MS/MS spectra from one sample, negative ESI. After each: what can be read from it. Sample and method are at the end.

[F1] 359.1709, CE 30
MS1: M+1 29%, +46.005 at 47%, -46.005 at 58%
59.0139; I=100 = C2H3O2-
59.9785; I=14
51.0376; I=14
138.0162; I=13
230.1727; I=12
-> Tentative composition C17H27O8-. It comes off at 998 s.

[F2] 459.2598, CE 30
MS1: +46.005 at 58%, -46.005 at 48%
59.0139; I=100 = C2H3O2-
190.0596; I=24
160.0806; I=22
-> Tentative composition C23H39O9-. A better scan would help confirm this. It comes off at 997 s.

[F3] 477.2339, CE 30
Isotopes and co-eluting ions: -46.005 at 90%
59.0138; I=100 = C2H3O2-
97.0660; I=38 = C6H9O-
57.0345; I=30 = C3H5O-
341.3488; I=25
113.0607; I=22 = C6H9O2-
-> Tentative composition C22H37O11-. It comes off at 997 s.

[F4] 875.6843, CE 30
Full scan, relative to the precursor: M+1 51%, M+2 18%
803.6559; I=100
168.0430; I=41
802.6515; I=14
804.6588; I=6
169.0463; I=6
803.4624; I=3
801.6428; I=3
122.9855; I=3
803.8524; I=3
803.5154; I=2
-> Tentative composition C48H96N2O9P-. It comes off at 996 s.

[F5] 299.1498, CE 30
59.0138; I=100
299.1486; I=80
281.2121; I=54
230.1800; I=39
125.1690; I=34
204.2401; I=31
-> Tentative composition C15H23O6-. A better scan would help confirm this. The spectrum may be mixed. It comes off at 996 s.

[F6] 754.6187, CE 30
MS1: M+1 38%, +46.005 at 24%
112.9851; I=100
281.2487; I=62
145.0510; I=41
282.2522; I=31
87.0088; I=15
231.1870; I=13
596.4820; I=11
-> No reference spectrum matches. No formula scored well. It comes off at 998 s.

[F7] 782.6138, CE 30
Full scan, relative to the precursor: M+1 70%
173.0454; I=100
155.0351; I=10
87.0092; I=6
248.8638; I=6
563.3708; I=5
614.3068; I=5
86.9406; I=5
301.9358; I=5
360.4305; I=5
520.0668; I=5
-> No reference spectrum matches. No formula scored well. It comes off at 996 s.

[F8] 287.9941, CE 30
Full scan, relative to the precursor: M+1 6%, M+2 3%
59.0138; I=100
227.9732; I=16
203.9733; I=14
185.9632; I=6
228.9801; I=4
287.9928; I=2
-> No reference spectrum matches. Ranked ion formulas (unconfirmed): C8H8N3O5P2- 0.56; C6H11NO8PS- 0.22. If right, neutral C8H9N3O5P2, [M-H]-. Assuming C8H8N3O5P2-: fragment formulas: 227.9732 C6H4N3O3P2-, 203.9733 C4H4N3O3P2-, 59.0138 C2H3O2-. Losses from the precursor: C2H4O2 to 227.9732. It comes off at 997 s.

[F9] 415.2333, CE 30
59.0139; I=100 = C2H3O2-
415.2355; I=35 = precursor
143.0714; I=29 = C7H11O3-
87.0089; I=21 = C3H3O3-
109.0052; I=18
404.2158; I=16
-> Tentative composition C21H35O8-. The spectrum may be mixed. It comes off at 998 s.
Structure candidates for C20H34O6 [M+HCOO]-, most likely first: Platenolide II, CCC1CC(C)C(O)C=CC=CCC(C)OC(=O)CC(O)C(OC)C1O, p=0.20; other, p=0.80

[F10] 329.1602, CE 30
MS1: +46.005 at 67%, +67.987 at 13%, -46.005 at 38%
59.0140; I=100 = C2H3O2-
329.1610; I=87 = precursor
87.0087; I=34 = C3H3O3-
234.2322; I=26
-> Tentative composition C16H25O7-. It comes off at 998 s.

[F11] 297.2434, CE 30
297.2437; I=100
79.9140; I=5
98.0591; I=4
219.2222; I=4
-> Tentative composition C18H33O3-. A better scan would help confirm this. The spectrum may be mixed. It comes off at 998 s.

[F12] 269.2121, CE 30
269.2127; I=100 = precursor
59.0140; I=15 = C2H3O2-
217.1021; I=15
-> Ion formula C16H29O3-; adduct and structure open. A better scan would help confirm this. The spectrum may be mixed. It comes off at 996 s.

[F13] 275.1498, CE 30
59.0138; I=100 = C2H3O2-
275.1498; I=98 = precursor
87.0090; I=53 = C3H3O3-
55.9992; I=45
200.8036; I=41
151.9317; I=38
-> Tentative composition C13H23O6-. The spectrum may be mixed. It comes off at 998 s.

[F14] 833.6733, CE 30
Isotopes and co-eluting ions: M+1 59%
759.6378; I=100 = C43H88N2O6P- (loss of C3H6O2)
168.0429; I=20 = C4H11NO4P-
760.6451; I=14
603.0302; I=3
760.4922; I=3
230.2304; I=3
330.6960; I=3
569.4867; I=3
178.0497; I=2
748.9735; I=2
-> Likely the lipid SM 39:0;O2 (C44H91N2O6P, [M+CH3COO]-). It comes off at 997 s.

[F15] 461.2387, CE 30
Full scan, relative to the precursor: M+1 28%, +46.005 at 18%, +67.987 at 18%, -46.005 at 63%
59.0138; I=100 = C2H3O2-
113.0614; I=30 = C6H9O2-
57.0343; I=27 = C3H5O-
298.3662; I=17
-> Ion formula C22H37O10-; adduct and structure open. A better scan would help confirm this. It comes off at 998 s.

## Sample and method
Organism: Caenorhabditis elegans
MS platform: Thermo Orbitrap ID-X Tribrid
Sample: genotype: osm-8(dr170) ptr-23(dr180) double mutant; method: negative mode lipidomics, C18; material: whole worms (day 1 adults); time: day 1 adult; medium: NGM plates with OP50, 51 mM NaCl; sample source: C.Elegans tissue
Data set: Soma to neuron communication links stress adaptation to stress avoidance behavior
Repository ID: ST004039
